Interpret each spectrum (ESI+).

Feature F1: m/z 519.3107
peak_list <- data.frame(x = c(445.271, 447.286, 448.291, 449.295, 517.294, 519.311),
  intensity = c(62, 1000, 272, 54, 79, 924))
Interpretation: Ion formula probably C31H44NaO5+. This scan alone may not settle the call. Retention 4.0 min.
Peak assignments: m/z 519.311 C31H44NaO5+ precursor; m/z 447.286 C28H40NaO3+ loss of C3H4O2

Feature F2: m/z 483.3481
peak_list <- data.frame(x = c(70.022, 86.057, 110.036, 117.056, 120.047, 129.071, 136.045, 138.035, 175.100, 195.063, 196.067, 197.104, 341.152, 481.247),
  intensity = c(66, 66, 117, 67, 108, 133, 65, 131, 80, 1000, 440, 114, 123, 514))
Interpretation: Ion formula probably C31H47O4+. This scan alone may not settle the call. Some main peaks are unassigned, so the spectrum may be mixed. Retention 4.0 min.

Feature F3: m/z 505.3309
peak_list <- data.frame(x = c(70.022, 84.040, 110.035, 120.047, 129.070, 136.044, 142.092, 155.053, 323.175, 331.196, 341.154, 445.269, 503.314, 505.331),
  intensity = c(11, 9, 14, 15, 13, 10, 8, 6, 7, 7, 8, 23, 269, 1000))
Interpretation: Ion formula probably C31H46NaO4+. This ion alone may not settle the call. Retention 4.0 min.

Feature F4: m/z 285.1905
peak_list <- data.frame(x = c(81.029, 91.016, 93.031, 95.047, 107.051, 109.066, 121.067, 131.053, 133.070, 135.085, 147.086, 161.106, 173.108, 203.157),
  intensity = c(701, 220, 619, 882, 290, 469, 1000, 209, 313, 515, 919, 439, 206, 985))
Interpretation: Not annotated. Retention 4.0 min.

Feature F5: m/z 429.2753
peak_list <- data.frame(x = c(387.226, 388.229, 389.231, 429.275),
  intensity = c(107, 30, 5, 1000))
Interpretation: Ion formula probably C25H37N2O4+. Retention 4.4 min.
Peak assignments: m/z 429.275 C25H37N2O4+ precursor; m/z 387.226 C22H31N2O4+ loss of C3H6

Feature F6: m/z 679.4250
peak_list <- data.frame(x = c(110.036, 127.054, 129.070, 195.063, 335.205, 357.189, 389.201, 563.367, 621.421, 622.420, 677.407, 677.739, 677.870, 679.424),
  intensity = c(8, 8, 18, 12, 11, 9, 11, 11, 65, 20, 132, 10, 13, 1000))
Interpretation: Ion formula probably C32H64NaO13+. Retention 4.5 min.

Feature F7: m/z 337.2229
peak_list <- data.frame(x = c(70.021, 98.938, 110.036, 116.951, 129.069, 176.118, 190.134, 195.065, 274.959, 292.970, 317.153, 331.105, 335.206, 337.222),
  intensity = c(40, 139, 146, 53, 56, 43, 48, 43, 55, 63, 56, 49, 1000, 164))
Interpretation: Small ions: 129.069 C10H9+. Candidate ion formulas, none certain: C16H33O7+ (score 0.41, explains 39%). Retention 4.5 min.

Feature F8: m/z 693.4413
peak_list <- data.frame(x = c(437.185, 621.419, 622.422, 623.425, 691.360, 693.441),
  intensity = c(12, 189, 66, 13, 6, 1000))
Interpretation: [M+Na]+ of C33H66O13; probably CCCCCCCCCCOCCOCCOCCOCCOCCOCCOCCOCCOCCOCCOCCC(=O)O or a near isomer. Retention 4.6 min.

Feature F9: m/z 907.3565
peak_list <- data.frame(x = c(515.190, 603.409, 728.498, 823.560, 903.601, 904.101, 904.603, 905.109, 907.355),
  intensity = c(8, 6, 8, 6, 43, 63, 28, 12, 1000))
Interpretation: Ion formula probably C42H60NaO20+. This scan alone may not settle the call. Retention 6.6 min.

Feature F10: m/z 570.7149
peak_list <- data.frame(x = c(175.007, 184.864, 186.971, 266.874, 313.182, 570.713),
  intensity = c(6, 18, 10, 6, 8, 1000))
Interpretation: Likely inorganic or metal-containing ion. Retention 7.2 min.

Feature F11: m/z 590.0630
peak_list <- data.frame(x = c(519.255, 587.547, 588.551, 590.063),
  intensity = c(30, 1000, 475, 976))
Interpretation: Likely inorganic or metal-containing ion. This scan alone may not settle the call. Retention 7.3 min.

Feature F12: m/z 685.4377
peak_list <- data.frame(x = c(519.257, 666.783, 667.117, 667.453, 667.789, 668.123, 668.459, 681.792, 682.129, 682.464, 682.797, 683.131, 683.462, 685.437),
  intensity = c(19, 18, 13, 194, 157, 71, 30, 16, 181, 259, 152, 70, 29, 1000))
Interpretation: Ion formula probably C42H63NaO4P+. This ion alone may not settle the call. Retention 8.1 min.

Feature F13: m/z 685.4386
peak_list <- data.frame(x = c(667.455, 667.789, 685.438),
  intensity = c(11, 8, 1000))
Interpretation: The ion is C42H63NaO4P+. This ion alone may not settle the call. Retention 8.3 min.

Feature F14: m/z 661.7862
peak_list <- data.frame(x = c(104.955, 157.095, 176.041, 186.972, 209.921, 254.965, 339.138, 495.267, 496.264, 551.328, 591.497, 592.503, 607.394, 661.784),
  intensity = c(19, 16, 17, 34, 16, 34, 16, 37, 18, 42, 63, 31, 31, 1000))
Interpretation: Likely inorganic or metal-containing ion. This scan alone may not settle the call. Retention 8.9 min.

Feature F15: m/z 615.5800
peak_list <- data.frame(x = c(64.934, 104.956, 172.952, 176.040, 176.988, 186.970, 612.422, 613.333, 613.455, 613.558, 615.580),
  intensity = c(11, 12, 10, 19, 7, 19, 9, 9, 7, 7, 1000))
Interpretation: Likely inorganic or metal-containing ion. Retention 9.0 min.

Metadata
Source: Paenibacillus
Instrument: impact HD
Material: bacterial culture extract
Medium: Nutrient Broth
Treatment: no additive
Time: 96 h
Data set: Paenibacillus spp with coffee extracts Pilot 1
Keywords: Paenibacillus, Coffee
